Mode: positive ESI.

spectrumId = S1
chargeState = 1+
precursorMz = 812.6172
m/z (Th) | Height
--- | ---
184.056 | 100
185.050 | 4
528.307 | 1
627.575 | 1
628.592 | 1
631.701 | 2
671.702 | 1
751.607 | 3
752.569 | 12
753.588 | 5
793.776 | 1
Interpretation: Ion formula C46H87NO8P+; adduct and structure open. This scan alone may not settle the call. Eluted at 21.1 min.

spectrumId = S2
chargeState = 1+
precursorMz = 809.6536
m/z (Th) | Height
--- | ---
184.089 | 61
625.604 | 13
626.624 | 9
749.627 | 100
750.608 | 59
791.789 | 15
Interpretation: Best ion formula, uncertain: C47H90N2O6P+. This scan alone may not settle the call. Estimated probability 0.83. Eluted at 21.2 min.
Assigned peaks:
- 626.624 C43H80NO+
- 750.608 C44H83N2O5P+•

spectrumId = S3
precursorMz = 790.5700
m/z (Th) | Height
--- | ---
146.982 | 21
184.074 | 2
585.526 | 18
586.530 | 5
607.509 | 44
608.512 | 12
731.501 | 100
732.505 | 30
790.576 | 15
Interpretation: Ion C44H82NNaO7P+, likely [M+Na]+ of C44H82NO7P; structure open. Estimated probability 0.73. Eluted at 19.9 min.
Assigned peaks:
- 146.982 C2H5NaO4P+
- 585.526 C39H69O3+
- 731.501 C41H73NaO7P+ (C3H9N lost)
- 790.576 C44H82NNaO7P+ (precursor)

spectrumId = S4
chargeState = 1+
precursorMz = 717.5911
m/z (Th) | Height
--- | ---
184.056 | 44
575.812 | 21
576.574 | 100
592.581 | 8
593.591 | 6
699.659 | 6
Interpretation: Ion C40H82N2O6P+, likely [M+H]+ of C40H81N2O6P; structure open. Estimated probability 0.81. Eluted at 19.4 min.
Assigned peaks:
- 576.574 C38H74NO2+

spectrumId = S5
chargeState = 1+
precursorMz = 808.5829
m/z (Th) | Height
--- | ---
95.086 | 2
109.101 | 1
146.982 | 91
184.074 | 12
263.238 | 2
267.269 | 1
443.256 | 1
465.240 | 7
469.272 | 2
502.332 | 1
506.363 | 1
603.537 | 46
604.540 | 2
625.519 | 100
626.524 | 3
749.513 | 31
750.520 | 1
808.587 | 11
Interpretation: Ion formula C44H84NNaO8P+; adduct and structure open. Class: Glycerophospholipids. Estimated probability 0.95. Eluted at 21.0 min.
Assigned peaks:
- 146.982 C2H5NaO4P+
- 465.240 C23H39NaO6P+
- 603.537 C39H71O4+
- 749.513 C41H75NaO8P+ (C3H9N lost)
- 808.587 C44H84NNaO8P+ (precursor)

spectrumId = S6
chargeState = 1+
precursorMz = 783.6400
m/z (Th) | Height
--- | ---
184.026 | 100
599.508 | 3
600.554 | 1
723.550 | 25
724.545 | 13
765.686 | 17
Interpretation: Best ion formula, uncertain: C45H88N2O6P+. This scan alone may not settle the call. Eluted at 20.7 min.

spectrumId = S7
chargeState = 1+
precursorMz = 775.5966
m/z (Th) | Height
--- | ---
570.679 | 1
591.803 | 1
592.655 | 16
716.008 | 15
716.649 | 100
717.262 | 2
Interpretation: Best ion formula, uncertain: C42H84N2O8P+. This scan alone may not settle the call. Some main peaks are unassigned, so the spectrum may be mixed. Eluted at 19.4 min.

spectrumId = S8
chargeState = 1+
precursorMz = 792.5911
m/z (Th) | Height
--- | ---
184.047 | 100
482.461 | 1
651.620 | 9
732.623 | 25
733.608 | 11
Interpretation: Best ion formula, uncertain: C46H83NO7P+. Some main peaks are unassigned, so the spectrum may be mixed. Eluted at 19.4 min.

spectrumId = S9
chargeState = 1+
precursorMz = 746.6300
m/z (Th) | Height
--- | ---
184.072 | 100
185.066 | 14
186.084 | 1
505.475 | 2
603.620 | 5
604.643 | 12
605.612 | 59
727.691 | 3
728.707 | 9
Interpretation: Best ion formula, uncertain: C42H86N2O6P+. The selected precursor is its M+1 isotope peak. Eluted at 21.3 min.

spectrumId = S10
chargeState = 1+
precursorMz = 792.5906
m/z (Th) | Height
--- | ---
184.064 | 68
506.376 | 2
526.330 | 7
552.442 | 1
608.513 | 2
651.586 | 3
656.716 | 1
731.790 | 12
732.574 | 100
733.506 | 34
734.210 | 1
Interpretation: Best ion formula, uncertain: C46H83NO7P+. This scan alone may not settle the call. Eluted at 19.9 min.

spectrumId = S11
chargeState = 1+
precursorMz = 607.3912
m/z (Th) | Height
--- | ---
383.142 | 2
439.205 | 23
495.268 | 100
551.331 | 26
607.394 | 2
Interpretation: Ion C38H56O4P+, likely [M+H]+ of C38H55O4P; structure open. Estimated probability 0.88. Eluted at 21.1 min.
Possible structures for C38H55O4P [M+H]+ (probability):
- 0.16 CC(C)(C)c1ccc(OP(=O)(Oc2ccc(C(C)(C)C)cc2C(C)(C)C)Oc2ccc(C(C)(C)C)cc2C(C)(C)C)cc1 (in silico)
- 0.04 (2-tert-butylphenyl) bis(2,4-ditert-butylphenyl) phosphate, CC(C)(C)c1ccc(OP(=O)(Oc2ccccc2C(C)(C)C)Oc2ccc(C(C)(C)C)cc2C(C)(C)C)c(C(C)(C)C)c1
- 0.80 other
Assigned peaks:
- 439.205 C26H32O4P+
- 495.268 C30H40O4P+
- 551.331 C34H48O4P+ (C4H8 lost)
- 607.394 C38H56O4P+ (precursor)

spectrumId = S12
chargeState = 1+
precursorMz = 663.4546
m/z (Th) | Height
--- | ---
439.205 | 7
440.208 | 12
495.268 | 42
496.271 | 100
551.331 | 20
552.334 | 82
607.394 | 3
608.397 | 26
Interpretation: [M+H]+ of C42H63O4P, probably Tris(2,4-di-tert-butylphenyl)phosphate, CC(C)(C)c1ccc(OP(=O)(Oc2ccc(C(C)(C)C)cc2C(C)(C)C)Oc2ccc(C(C)(C)C)cc2C(C)(C)C)c(C(C)(C)C)c1. Eluted at 21.1 min.

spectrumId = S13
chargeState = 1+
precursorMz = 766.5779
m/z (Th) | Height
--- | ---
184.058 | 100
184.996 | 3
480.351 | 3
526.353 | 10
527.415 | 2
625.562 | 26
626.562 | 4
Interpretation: Best ion formula, uncertain: C44H81NO7P+. This scan alone may not settle the call. Eluted at 19.6 min.

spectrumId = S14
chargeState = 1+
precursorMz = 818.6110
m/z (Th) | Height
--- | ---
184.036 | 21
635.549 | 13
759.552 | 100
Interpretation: Best ion formula, uncertain: C48H85NO7P+. This scan alone may not settle the call. Eluted at 19.7 min.

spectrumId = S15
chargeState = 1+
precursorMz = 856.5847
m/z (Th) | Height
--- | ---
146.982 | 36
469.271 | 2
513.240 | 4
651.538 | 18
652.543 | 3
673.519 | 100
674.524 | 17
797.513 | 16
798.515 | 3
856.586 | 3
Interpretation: A weak lead: PC 40:6, C48H84NO8P, [M+Na]+. Estimated probability 0.61. Eluted at 20.2 min.
Assigned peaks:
- 146.982 C2H5NaO4P+
- 513.240 C27H39NaO6P+
- 651.538 C43H71O4+
- 797.513 C45H75NaO8P+ (C3H9N lost)
- 856.586 C48H84NNaO8P+ (precursor)

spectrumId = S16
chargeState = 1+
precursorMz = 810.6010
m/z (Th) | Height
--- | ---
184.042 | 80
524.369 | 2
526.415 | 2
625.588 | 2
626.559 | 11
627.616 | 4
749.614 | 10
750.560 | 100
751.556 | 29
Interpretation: Probably PC 38:4, C46H84NO8P, as [M+H]+. Estimated probability 0.72. Eluted at 20.8 min.
Assigned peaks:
- 750.560 C44H79O7P+•
- 751.556 C43H78NO7P+•

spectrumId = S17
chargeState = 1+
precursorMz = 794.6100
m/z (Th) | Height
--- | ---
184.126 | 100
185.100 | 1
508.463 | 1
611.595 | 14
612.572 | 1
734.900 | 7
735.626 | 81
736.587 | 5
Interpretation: Ion C46H85NO7P+, likely [M+H]+ of C46H84NO7P; structure open. This scan alone may not settle the call. Estimated probability 0.75. Eluted at 20.0 min.

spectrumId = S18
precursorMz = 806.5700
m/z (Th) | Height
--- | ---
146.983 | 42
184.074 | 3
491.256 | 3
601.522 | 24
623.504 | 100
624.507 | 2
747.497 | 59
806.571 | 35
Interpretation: Probably PC 36:3, C44H82NO8P, as [M+Na]+. Estimated probability 0.84. Eluted at 19.6 min.
Assigned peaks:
- 146.983 C2H5NaO4P+
- 601.522 C39H69O4+
- 747.497 C41H73NaO8P+ (C3H9N lost)
- 806.571 C44H82NNaO8P+ (precursor)

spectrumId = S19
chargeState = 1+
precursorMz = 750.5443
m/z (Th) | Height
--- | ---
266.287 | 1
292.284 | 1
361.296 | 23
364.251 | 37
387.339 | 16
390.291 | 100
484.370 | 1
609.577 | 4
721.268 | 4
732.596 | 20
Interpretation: Probably PE 38:4, C43H78NO8P, as [M+H-H2O]+. Estimated probability 0.73. Eluted at 20.3 min.
Assigned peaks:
- 364.251 C21H34NO4+

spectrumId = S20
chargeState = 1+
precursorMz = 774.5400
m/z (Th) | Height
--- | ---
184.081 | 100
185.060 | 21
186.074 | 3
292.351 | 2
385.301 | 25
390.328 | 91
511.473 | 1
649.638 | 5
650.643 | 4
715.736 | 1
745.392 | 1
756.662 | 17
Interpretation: Best ion formula, uncertain: C45H77NO7P+. This scan alone may not settle the call. Eluted at 19.9 min.

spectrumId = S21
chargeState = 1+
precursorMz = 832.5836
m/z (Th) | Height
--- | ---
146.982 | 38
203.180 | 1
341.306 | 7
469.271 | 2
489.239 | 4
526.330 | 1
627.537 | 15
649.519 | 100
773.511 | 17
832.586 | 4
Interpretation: A weak lead: PC 38:4, C46H84NO8P, [M+Na]+. Estimated probability 0.50. Eluted at 20.8 min.
Assigned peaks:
- 146.982 C2H5NaO4P+
- 341.306 C21H41O3+
- 489.239 C25H39NaO6P+
- 773.511 C43H75NaO8P+ (C3H9N lost)
- 832.586 C46H84NNaO8P+ (precursor)

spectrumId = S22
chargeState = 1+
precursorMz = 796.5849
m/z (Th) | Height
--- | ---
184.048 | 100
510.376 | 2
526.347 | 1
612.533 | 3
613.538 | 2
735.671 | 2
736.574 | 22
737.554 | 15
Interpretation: Best ion formula, uncertain: C45H83NO8P+. This scan alone may not settle the call. Eluted at 19.7 min.

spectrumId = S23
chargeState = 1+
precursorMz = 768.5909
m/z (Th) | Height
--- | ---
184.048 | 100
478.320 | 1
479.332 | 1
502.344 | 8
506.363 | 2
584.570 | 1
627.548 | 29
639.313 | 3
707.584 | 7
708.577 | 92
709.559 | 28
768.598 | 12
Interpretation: Best ion formula, uncertain: C44H83NO7P+. This scan alone may not settle the call. Eluted at 20.3 min.

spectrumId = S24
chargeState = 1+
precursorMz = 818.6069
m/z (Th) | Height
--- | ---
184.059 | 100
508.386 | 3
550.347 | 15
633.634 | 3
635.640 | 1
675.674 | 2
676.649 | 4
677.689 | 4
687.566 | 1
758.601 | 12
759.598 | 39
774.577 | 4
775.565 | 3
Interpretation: Best ion formula, uncertain: C48H85NO7P+. This scan alone may not settle the call. Eluted at 21.1 min.

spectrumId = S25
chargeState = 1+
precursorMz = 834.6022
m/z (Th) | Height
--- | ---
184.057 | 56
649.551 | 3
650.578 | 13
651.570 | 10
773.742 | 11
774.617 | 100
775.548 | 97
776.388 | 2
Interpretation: A weak lead: PC 40:6, C48H84NO8P, [M+H]+. Eluted at 19.8 min.

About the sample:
Mass spectrometer: LTQ Velos ETD
Method: LC-MS/MS lipidomics positive mode
Run type: pooled QC
Title: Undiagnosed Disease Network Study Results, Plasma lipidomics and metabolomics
